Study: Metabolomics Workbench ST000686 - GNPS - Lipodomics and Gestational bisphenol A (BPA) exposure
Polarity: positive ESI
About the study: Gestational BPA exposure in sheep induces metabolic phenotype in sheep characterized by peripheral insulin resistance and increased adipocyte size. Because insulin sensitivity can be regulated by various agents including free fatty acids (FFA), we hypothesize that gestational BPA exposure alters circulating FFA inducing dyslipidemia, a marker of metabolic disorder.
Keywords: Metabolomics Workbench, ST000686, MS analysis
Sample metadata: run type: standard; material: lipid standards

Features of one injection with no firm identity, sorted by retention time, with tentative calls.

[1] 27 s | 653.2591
strong (>30%): 653.2561 [C33H42NaO12+ (precursor)]
medium (5-30%): 409.1601 551.2225 623.2468 [C32H40NaO11+ loss of CH2O]
weak (<5%): 267.1555 [C13H24NaO4+] 406.9333 410.1682 624.2415
Annotation: Tentative composition C33H42NaO12+. (p = 0.65)

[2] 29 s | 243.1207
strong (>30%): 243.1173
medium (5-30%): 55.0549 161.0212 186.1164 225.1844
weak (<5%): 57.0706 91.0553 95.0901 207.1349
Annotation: By mass alone: 57.0706 C4H9+, 55.0549 C4H7+. Formula: undetermined. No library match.

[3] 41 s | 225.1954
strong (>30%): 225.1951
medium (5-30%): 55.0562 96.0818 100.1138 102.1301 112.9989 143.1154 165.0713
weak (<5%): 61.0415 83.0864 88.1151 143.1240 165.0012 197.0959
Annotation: Tentative composition C13H25N2O+. The call may need more than this one scan.

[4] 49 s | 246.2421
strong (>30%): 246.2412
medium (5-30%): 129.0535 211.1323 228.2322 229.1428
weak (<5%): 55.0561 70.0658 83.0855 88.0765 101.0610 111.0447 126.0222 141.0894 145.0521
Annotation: By mass alone: 88.0765 C4H10NO+. Formula: undetermined. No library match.

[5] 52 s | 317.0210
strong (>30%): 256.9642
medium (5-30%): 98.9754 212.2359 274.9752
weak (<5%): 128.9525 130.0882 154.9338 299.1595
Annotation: Likely inorganic or metal-containing ion. (p = 0.80)

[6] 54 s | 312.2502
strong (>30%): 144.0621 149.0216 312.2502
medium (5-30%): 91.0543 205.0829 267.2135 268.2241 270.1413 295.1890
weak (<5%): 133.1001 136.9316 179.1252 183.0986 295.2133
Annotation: Tentative composition C16H35NNaO3+.

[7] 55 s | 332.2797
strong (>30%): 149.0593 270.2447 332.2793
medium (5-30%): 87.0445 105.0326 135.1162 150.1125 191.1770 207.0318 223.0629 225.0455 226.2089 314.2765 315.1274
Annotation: Tentative composition C18H38NO4+. The call may need more than this one scan.

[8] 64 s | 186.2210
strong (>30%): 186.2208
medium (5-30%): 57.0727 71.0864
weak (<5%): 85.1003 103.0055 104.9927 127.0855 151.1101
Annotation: By mass alone: 85.1003 C6H13+, 71.0864 C5H11+. Formula: undetermined. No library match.

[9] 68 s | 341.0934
strong (>30%): 341.0930 [C19H18O4P+ (precursor)]
medium (5-30%): 165.0683 [C13H9+] 228.0931 [C18H12+•] 229.0394
weak (<5%): 152.0612 [C12H8+•] 167.0856 [C13H11+] 183.0016 215.0251 221.0041 258.9404 259.1609 280.9011 299.9633 324.2119
Annotation: C19H18O4P+; most likely C19H17O4P as [M+H]+. No structure assigned. (p = 0.80).
Possible structures for C19H17O4P [M+H]+ (probability): (4-methylphenyl) diphenyl phosphate, Cc1ccc(OP(=O)(Oc2ccccc2)Oc2ccccc2)cc1 0.30; Diphenylcresyl phosphate, Cc1ccccc1OP(=O)(Oc1ccccc1)Oc1ccccc1 0.12; something else 0.58

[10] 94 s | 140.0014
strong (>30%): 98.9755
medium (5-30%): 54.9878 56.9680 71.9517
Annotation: Likely inorganic or metal-containing ion. (p = 0.80)

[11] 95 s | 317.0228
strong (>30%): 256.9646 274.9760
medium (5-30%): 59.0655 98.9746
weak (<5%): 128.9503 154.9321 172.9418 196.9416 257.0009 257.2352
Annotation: Likely inorganic or metal-containing ion. (p = 0.80)

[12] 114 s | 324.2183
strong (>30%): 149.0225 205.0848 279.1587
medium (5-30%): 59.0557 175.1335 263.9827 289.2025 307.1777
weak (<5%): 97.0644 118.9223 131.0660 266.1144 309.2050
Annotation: Neutral losses: C2H7N to 279.1587. Ranked ion formulas (unconfirmed): C18H30NO4+ (score 0.56, explains 62%). If C18H30NO4+: fragment formulas: 279.1587 C16H23O4+, 175.1335 C9H19O3+, 149.0225 C8H5O3+. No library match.

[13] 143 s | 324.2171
strong (>30%): 149.0225 [C8H5O3+] 279.1569 [C16H23O4+ loss of C2H7N] 324.2154 [C18H30NO4+ (precursor)]
medium (5-30%): 205.0858 264.9502 279.1841 282.9723 307.2484
weak (<5%): 80.9479
Annotation: C18H30NO4+; most likely C18H26O4 as [M+NH4]+. No structure assigned. A better scan would help confirm this. (p = 0.90)

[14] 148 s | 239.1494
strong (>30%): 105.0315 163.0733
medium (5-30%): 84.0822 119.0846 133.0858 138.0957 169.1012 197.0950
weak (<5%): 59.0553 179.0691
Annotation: Tentative composition C10H23O6+. A better scan would help confirm this.

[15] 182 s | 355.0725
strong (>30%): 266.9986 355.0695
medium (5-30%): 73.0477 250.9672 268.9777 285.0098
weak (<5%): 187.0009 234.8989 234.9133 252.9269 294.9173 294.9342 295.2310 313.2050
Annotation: Likely siloxane background ion. A better scan would help confirm this. (p = 0.90)

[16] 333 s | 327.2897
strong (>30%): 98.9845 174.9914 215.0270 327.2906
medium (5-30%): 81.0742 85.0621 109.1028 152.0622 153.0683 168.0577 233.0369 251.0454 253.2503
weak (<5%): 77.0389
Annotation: By mass alone: 77.0389 C6H5+. Formula: undetermined. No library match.

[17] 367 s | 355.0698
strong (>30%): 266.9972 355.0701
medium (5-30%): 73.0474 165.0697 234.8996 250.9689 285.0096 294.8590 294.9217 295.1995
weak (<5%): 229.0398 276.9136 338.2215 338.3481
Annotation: Likely siloxane background ion. (p = 0.95)

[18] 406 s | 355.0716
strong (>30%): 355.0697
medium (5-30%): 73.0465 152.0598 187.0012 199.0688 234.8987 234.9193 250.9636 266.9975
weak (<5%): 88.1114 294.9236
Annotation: Likely siloxane background ion. (p = 0.95)

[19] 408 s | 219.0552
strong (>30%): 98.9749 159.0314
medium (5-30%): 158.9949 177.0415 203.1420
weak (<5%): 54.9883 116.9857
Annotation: Likely metal adduct ion. (p = 0.60)

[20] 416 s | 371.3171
strong (>30%): 129.0540 [C6H9O3+] 267.0000 355.0705 371.3146 [C22H43O4+ (precursor)]
medium (5-30%): 73.0475 101.0588 [C5H9O2+] 111.0427 [C6H7O2+] 147.0649 [C6H11O4+] 241.1790 [C14H25O3+] 259.1897 [C14H27O4+] 268.2621 355.1127 355.2178 356.0737
Annotation: C22H43O4+; most likely C22H42O4 as [M+H]+. No structure assigned. Class: Fatty Acyls. (p = 0.96).
Possible structures for C22H42O4 [M+H]+ (probability): Di(2-ethylhexyl) adipate, CCCCC(CC)COC(=O)CCCCC(=O)OCC(CC)CCCC 0.30; Dioctyl adipate, CCCCCCCCOC(=O)CCCCC(=O)OCCCCCCCC 0.10; something else 0.60

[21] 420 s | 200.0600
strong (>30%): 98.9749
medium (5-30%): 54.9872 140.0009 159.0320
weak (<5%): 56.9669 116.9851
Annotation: Probably not a sample metabolite as such: calcium adduct ion, CaC7H14NO3+. (p = 0.58)

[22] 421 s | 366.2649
strong (>30%): 88.1126 [C5H14N+]
medium (5-30%): 366.2632 [C21H36NO4+ (precursor)]
weak (<5%): 88.0761 149.0219 [C8H5O3+] 279.0941
Annotation: Tentative composition C21H36NO4+. (p = 0.85)

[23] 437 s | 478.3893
strong (>30%): 88.1127 [C5H14N+] 478.3878 [C29H52NO4+ (precursor)]
weak (<5%): 88.0749
Annotation: Tentative composition C29H52NO4+. Class: Steroids and steroid derivatives. (p = 0.59)

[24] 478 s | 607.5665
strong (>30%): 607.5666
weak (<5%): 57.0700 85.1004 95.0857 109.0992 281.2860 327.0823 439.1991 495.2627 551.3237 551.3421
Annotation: By mass alone: 95.0857 C7H11+, 85.1004 C6H13+, 57.0700 C4H9+. Formula: undetermined. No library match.

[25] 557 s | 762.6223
strong (>30%): 680.6234 762.6119 [C44H85NNaO7+ (precursor)]
medium (5-30%): 184.0729 702.6042 [C44H80NO5+ loss of H5NaO2]
Annotation: Tentative composition C44H85NNaO7+. Another ion of the same compound would help confirm this. (p = 0.55)

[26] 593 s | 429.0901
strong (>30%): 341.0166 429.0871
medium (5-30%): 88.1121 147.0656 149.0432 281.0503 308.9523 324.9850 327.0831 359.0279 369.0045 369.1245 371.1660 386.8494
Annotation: Likely siloxane background ion. (p = 0.95)

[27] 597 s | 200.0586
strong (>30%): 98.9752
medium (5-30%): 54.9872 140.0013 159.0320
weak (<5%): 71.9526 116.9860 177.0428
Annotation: Probably not a sample metabolite as such: calcium adduct ion, CaC7H14NO3+. (p = 0.58)

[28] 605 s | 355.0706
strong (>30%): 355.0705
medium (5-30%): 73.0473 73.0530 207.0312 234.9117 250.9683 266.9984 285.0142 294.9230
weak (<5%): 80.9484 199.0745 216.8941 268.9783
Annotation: Likely siloxane background ion. (p = 0.95)

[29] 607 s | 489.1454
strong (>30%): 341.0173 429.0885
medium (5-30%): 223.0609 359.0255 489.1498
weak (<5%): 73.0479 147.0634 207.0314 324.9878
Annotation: Likely siloxane background ion. (p = 0.95)

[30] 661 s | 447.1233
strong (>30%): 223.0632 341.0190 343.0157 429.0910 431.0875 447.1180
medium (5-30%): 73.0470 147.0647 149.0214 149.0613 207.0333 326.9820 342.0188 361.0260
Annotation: Likely metal adduct ion. (p = 0.56)

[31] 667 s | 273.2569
strong (>30%): 273.2565 [C20H33+ (precursor)]
medium (5-30%): 83.0896 105.0696 [C8H9+] 109.1002 [C8H13+] 119.0843 [C9H11+] 135.1189 147.1150 [C11H15+] 161.1312 [C12H17+] 163.1475 [C12H19+] 187.9907 189.1672 191.1776 [C14H23+ loss of C6H10] 203.1829
weak (<5%): 149.1319 [C11H17+]
Annotation: Tentative composition C20H33+. (p = 0.84).
Possible structures for C20H32 [M+H]+ (probability): Sandaracopimaradiene, C=CC1(C)C=C2CCC3C(C)(C)CCCC3(C)C2CC1 0.07; dihydroserrulatene, CC(C)=CCCC(C)C1CCC(C)C2CC=C(C)C=C21 0.04; C=C(C)C1C=C2CCC3C(C)(C)CCCC3(C)C2CC1 0.04; something else 0.85
